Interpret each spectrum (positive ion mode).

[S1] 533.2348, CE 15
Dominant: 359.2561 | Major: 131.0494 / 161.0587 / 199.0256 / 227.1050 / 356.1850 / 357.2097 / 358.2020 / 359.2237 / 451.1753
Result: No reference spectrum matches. Candidate ion formulas, none certain: C23H37N2O12+, score 0.09. RT 7.0 min.

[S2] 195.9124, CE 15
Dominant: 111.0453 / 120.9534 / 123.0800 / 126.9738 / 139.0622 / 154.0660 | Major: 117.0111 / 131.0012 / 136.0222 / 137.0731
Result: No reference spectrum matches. Formula: undetermined. RT 4.4 min.

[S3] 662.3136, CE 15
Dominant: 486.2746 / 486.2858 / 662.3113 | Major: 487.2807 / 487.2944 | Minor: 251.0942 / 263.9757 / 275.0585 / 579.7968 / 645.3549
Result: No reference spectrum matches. Formula: undetermined. Neutral losses: C6H8O6 to 486.2858. RT 6.2 min.

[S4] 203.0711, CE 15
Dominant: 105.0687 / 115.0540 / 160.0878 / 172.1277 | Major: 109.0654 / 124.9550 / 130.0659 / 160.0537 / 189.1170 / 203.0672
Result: Best ion formula, uncertain: C12H11O3+. A better scan would help confirm this. Much of the strong signal is not assigned to this ion. RT 4.4 min.

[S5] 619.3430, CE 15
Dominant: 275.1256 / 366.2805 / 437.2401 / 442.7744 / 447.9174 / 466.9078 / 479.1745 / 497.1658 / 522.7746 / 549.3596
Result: Best ion formula, uncertain: C33H48N4NaO6+. A better scan would help confirm this. Much of the strong signal is not assigned to this ion. RT 7.5 min.

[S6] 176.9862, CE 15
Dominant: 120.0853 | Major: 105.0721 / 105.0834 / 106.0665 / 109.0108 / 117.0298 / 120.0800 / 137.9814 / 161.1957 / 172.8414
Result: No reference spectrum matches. Formula: undetermined. RT 3.9 min.

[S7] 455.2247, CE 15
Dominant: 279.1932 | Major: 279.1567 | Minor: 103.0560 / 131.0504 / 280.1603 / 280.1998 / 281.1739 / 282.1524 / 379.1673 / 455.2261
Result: Likely formula C21H36O9 ([M+Na]+, ion C21H36NaO9+). A better scan would help confirm this. Confidence 0.72. RT 6.0 min.

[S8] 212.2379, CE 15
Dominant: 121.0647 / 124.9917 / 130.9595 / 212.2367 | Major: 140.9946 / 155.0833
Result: Best ion formula, uncertain: C14H30N+. May be an in-source fragment. Much of the strong signal is not assigned to this ion. RT 7.8 min.

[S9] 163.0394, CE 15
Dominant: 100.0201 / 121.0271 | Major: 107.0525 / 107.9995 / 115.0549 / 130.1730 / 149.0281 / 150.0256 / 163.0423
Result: Best ion formula, uncertain: C9H7O3+. A better scan would help confirm this. Much of the strong signal is not assigned to this ion. RT 4.3 min.

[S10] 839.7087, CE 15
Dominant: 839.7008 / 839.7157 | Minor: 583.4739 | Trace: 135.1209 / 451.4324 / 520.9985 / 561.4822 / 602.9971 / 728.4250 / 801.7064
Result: The ion is C52H96NaO6+. This ion alone may not settle the call. RT 11.2 min.

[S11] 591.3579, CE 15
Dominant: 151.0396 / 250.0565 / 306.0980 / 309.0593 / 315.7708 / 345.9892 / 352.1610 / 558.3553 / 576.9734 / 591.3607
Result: Best ion formula, uncertain: C26H55O14+. This ion alone may not settle the call. Much of the strong signal is not assigned to this ion. RT 3.0 min.

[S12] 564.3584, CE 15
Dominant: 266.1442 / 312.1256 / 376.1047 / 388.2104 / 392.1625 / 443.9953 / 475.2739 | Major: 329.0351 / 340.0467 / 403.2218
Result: Best ion formula, uncertain: C24H54NO13+. This ion alone may not settle the call. Much of the strong signal is not assigned to this ion. RT 2.8 min.

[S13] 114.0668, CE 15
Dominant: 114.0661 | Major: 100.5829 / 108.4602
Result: Best ion formula, uncertain: C4H8N3O+. This ion alone may not settle the call. RT 0.8 min.

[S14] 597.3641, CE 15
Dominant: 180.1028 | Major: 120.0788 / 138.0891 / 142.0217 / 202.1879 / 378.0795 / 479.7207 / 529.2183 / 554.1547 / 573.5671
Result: The ion is C33H49N4O6+. A better scan would help confirm this. Much of the strong signal is not assigned to this ion. RT 7.4 min.

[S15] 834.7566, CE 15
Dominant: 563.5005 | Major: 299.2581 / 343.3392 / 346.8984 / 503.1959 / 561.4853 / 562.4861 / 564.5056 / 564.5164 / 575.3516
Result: Best ion formula, uncertain: C52H100NO6+. RT 12.5 min.

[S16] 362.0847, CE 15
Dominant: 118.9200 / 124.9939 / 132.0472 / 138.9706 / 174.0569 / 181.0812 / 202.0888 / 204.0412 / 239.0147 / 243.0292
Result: Best ion formula, uncertain: C15H17NNaO8+. This ion alone may not settle the call. RT 1.2 min.

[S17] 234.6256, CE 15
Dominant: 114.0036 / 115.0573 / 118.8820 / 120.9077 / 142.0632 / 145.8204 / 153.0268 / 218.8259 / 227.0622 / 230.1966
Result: Reads as multiply charged ion. This ion alone may not settle the call. Confidence 0.90. RT 7.2 min.

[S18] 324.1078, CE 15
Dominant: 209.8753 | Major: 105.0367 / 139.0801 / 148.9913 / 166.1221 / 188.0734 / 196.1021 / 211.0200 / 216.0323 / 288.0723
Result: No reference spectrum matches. Formula: undetermined. RT 4.7 min.

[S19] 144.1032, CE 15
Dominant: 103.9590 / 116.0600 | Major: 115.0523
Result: Best ion formula, uncertain: C7H14NO2+. Much of the strong signal is not assigned to this ion. The spectrum may be mixed. RT 7.3 min.

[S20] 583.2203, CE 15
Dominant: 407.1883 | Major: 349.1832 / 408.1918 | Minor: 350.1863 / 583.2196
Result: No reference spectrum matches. Candidate ion formulas, none certain: C28H39O11S+, score 0.14. Neutral losses: C6H8O6 to 407.1883. RT 2.1 min.

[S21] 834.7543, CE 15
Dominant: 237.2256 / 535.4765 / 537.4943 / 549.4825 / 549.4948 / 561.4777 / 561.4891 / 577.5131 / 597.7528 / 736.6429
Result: Best ion formula, uncertain: C52H100NO6+. RT 11.5 min.

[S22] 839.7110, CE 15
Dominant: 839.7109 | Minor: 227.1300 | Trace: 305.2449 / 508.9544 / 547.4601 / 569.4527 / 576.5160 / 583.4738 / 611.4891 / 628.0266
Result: Best ion formula, uncertain: C52H96NaO6+. This ion alone may not settle the call. RT 12.8 min.

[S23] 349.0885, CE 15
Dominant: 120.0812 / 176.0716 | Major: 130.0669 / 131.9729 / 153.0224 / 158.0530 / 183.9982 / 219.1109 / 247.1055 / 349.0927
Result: Likely formula C16H16N2O5S ([M+H]+, ion C16H17N2O5S+). A better scan would help confirm this. Confidence 0.77. RT 2.0 min.

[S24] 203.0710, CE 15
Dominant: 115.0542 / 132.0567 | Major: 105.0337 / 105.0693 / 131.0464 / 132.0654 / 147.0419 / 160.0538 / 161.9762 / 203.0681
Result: Peaks explained: 115.0542 C9H7+, 105.0693 C8H9+, 105.0337 C7H5O+. Best ion formula, uncertain: C12H11O3+. RT 3.4 min.

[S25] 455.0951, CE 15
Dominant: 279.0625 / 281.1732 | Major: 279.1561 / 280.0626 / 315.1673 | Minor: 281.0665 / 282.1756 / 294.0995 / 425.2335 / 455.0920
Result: Best ion formula, uncertain: C21H20NaO10+. Much of the strong signal is not assigned to this ion. RT 6.4 min.

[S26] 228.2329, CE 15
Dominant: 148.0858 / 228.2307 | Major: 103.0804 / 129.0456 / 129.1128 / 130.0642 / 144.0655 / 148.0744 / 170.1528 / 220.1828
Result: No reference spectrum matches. Formula: undetermined. RT 9.0 min.

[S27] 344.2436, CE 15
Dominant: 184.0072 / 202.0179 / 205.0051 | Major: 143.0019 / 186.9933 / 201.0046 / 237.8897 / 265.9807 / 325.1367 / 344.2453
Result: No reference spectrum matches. Formula: undetermined. RT 3.6 min.

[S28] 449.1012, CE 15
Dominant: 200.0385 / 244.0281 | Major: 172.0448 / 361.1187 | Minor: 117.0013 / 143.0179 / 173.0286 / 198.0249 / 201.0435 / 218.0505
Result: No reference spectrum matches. Candidate ion formulas, none certain: C20H21N2O8S+, score 0.20. RT 3.7 min.

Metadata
MS platform: Waters SYNAPT G2-S
